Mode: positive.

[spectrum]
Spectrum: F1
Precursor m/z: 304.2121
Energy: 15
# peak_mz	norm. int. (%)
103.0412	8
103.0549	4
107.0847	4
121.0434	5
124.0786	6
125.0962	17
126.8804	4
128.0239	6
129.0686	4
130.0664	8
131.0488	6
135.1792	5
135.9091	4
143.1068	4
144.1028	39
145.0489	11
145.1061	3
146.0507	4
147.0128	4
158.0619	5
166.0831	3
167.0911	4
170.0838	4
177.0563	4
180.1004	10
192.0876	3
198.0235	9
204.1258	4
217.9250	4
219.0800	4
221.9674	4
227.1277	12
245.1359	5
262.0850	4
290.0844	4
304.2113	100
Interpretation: Tentative formulas, best first: C15H30NO5+ 0.61. Under C15H30NO5+: peaks explained: 227.1277 C12H19O4+, 192.0876 C7H14NO5+, 167.0911 C6H15O5+, 145.0489 C6H9O4+, 144.1028 C7H14NO2+, 143.1068 C8H15O2+, 131.0488 C9H7O+, 130.0664 C9H8N+, 125.0962 C8H13O+, 107.0847 C8H11+, 103.0549 C8H7+. RT = 3.4 min

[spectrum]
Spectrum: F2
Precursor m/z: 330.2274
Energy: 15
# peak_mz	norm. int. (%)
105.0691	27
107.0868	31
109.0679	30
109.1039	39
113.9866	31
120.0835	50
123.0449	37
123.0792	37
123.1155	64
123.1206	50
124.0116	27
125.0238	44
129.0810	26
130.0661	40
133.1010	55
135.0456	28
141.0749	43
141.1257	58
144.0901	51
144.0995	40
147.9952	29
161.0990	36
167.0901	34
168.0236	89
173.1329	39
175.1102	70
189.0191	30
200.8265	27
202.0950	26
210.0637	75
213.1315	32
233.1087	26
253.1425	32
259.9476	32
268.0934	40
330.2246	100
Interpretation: Ion formula probably C17H32NO5+. A better scan would help confirm this. Much of the strong signal is not assigned to this ion. RT = 3.4 min

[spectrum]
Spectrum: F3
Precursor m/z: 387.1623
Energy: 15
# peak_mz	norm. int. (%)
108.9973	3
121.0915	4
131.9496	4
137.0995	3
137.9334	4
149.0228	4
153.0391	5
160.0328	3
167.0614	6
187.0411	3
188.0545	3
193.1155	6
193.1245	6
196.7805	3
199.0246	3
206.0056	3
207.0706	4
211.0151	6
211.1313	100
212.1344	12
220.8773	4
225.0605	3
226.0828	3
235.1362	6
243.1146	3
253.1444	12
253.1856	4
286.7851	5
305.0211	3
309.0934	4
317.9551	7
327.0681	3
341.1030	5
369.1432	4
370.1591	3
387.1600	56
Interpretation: Ion formula probably C16H28NaO9+. This ion alone may not settle the call. Estimated probability 0.78. RT = 3.4 min.
Annotated peaks: 149.0228 = C8H5O3+; 153.0391 = C4H9O6+; 211.1313 = C10H20NaO3+ loss of C6H8O6; 253.1444 = C14H21O4+ loss of C2H7NaO5; 387.1600 = C16H28NaO9+ (precursor)

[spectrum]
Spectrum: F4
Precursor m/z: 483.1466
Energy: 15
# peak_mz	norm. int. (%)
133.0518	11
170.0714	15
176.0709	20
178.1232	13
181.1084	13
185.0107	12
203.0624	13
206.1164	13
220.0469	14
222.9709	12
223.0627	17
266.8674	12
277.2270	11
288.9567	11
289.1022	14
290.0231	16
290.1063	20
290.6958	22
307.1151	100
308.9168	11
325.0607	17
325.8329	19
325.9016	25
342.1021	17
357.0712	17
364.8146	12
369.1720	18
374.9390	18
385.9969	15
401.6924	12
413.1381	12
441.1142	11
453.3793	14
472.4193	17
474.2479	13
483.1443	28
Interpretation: Ion formula probably C20H28NaO12+. A better scan would help confirm this. Much of the strong signal is not assigned to this ion. RT = 3.4 min

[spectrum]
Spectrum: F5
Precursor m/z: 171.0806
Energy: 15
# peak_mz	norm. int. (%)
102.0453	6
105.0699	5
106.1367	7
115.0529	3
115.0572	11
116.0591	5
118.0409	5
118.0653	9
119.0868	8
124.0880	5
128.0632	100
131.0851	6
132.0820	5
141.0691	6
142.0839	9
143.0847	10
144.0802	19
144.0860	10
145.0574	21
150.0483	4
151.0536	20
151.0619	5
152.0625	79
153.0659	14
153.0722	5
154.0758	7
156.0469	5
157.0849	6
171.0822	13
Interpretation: C12H11O+; most likely C12H10O as [M+H]+. No structure assigned. Estimated probability 0.84. RT = 3.5 min.
Ranked candidates for C12H10O [M+H]+: 2-phenylphenate tetrahydrate, Oc1ccccc1-c1ccccc1 0.09; Diphenyl ether, c1ccc(Oc2ccccc2)cc1 0.05; other 0.86
Annotated peaks: 105.0699 = C8H9+ loss of C4H2O; 141.0691 = C11H9+ loss of CH2O; 143.0847 = C11H11+ loss of CO; 171.0822 = C12H11O+ (precursor)

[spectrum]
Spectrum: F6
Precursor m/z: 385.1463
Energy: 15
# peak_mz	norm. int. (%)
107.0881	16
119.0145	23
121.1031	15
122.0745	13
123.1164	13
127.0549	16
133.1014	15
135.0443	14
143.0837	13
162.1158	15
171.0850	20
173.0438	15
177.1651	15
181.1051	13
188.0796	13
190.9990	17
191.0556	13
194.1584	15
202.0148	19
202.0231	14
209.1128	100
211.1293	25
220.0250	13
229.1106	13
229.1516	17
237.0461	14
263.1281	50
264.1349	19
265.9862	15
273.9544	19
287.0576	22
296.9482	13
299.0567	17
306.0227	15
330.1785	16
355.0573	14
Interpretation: The ion is C16H26NaO9+. A better scan would help confirm this. Much of the strong signal is not assigned to this ion. RT = 3.5 min

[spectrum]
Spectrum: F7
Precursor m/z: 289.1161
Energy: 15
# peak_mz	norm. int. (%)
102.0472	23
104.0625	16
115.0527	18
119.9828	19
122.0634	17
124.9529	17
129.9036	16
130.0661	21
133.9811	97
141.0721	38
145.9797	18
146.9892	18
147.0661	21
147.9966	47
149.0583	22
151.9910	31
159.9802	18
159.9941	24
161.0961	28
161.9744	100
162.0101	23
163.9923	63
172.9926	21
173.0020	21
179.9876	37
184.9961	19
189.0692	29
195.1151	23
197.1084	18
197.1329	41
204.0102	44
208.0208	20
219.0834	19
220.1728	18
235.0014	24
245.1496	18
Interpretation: By mass alone: 130.0661 C9H8N+. Often a marker: 130.0661 (indole methylene); isomers are possible. RT = 3.5 min

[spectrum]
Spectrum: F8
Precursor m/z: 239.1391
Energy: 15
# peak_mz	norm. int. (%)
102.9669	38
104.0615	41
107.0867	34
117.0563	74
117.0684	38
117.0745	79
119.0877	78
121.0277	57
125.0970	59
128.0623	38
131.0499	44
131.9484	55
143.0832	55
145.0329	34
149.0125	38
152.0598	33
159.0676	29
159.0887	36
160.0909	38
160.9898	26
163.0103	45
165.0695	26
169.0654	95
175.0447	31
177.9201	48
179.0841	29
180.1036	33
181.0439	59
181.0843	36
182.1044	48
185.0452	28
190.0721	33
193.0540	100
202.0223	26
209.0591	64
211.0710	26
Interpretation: The ion is C12H19N2O3+. A better scan would help confirm this. Much of the strong signal is not assigned to this ion. RT = 3.5 min

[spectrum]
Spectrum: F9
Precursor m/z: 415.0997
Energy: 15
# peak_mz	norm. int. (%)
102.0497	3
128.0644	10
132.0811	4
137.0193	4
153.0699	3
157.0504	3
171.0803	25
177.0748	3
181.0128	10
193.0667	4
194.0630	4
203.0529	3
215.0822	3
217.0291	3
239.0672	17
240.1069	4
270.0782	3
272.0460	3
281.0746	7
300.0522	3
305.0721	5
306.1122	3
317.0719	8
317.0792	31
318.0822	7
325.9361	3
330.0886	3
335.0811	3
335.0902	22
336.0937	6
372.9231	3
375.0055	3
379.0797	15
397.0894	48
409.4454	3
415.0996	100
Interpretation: Mass differences fit H2O to 397.0894, 2 H2O to 379.0797, C6H8O6 to 239.0672. By mass alone: 132.0811 C9H10N+. RT = 3.6 min

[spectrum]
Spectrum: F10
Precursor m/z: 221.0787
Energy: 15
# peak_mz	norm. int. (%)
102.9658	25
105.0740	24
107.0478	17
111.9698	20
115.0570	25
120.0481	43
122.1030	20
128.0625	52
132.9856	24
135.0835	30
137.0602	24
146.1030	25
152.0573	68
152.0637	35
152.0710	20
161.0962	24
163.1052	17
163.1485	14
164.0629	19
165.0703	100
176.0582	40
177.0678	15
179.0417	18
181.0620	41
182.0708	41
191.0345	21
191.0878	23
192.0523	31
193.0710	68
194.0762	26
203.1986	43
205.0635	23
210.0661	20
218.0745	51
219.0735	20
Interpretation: Ion formula probably C10H14NaO4+. This ion alone may not settle the call. Much of the strong signal is not assigned to this ion. RT = 3.6 min

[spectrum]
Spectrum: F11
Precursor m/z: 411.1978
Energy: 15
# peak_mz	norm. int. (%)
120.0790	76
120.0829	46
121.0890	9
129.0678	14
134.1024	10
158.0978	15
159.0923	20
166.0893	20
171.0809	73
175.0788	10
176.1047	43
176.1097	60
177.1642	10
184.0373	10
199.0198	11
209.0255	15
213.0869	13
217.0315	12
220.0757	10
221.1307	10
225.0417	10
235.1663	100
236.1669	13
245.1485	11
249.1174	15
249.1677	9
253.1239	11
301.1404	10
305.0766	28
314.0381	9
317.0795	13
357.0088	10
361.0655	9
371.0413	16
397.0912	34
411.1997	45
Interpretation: Mass differences fit C6H8O6 to 235.1663. By mass alone: 158.0978 C11H12N+. RT = 3.6 min

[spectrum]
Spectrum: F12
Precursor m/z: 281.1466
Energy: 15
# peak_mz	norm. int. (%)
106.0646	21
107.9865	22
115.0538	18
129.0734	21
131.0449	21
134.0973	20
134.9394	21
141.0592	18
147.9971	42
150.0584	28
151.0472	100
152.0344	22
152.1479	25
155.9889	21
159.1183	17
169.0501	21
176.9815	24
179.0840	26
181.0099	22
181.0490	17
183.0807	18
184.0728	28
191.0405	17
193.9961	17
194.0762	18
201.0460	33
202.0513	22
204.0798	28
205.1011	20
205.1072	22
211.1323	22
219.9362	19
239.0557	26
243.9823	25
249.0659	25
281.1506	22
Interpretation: Ion formula probably C12H22N2NaO4+. This ion alone may not settle the call. Much of the strong signal is not assigned to this ion. RT = 3.7 min

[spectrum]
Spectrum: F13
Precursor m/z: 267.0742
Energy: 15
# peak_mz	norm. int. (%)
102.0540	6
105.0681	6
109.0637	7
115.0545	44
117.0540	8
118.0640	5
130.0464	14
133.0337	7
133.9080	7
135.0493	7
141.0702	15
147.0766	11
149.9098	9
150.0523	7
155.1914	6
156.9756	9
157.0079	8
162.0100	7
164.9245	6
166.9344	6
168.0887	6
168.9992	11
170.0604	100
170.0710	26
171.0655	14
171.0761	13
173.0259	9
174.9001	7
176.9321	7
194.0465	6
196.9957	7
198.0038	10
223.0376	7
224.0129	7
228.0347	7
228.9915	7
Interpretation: Ion formula probably C13H12N2NaO3+. A better scan would help confirm this. Estimated probability 0.76. RT = 3.7 min.
Ranked candidates for C13H12N2O3 [M+Na]+: 2-[3-(1H-indol-2-yl)prop-2-enoylamino]acetic acid, O=C(O)CNC(=O)C=Cc1cc2ccccc2[nH]1 0.11; Indolyl-3-acryloylglycine, O=C(O)CNC(=O)C=Cc1c[nH]c2ccccc12 0.04; other 0.85
Annotated peaks: 102.0540 = C4H8NO2+ loss of C9H4NNaO; 115.0545 = C9H7+ loss of C4H5N2NaO3; 117.0540 = C5H9O3+ loss of C8H3N2Na; 141.0702 = C11H9+ loss of C2H3N2NaO3; 170.0604 = C11H8NO+ loss of C2H4NNaO2; 223.0376 = C12H8NaO3+ loss of CH4N2

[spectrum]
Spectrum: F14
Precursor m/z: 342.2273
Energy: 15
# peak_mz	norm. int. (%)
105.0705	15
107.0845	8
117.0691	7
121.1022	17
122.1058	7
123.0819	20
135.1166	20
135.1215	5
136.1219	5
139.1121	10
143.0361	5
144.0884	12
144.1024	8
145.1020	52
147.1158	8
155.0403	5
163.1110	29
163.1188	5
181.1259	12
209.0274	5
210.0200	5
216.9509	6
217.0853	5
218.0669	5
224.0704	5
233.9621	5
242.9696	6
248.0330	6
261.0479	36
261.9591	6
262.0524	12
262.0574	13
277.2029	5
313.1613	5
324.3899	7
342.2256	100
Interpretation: Ion formula probably C18H32NO5+. A better scan would help confirm this. Estimated probability 0.80. RT = 3.8 min.
Annotated peaks: 105.0705 = C8H9+; 107.0845 = C8H11+; 117.0691 = C9H9+; 121.1022 = C9H13+; 123.0819 = C8H11O+; 135.1166 = C10H15+; 139.1121 = C9H15O+; 144.1024 = C7H14NO2+ loss of C11H18O3; 145.1020 = C11H13+ loss of C7H19NO5; 147.1158 = C11H15+ loss of C7H17NO5; 163.1110 = C11H15O+ loss of C7H17NO4; 277.2029 = C14H29O5+ loss of C4H3N; 342.2256 = C18H32NO5+ (precursor)

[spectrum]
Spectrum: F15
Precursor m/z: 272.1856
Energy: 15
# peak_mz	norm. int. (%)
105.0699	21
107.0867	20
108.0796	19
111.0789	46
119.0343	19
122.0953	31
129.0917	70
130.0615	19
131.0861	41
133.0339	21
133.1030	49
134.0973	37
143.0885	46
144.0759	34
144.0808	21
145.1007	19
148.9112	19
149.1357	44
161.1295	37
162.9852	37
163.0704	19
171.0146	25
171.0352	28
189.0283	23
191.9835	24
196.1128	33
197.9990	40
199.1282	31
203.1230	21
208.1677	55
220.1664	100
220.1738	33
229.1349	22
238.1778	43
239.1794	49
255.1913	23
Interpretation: Ion formula probably C14H26NO4+. Much of the strong signal is not assigned to this ion. RT = 3.8 min

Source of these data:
MS platform: Waters SYNAPT G2-S
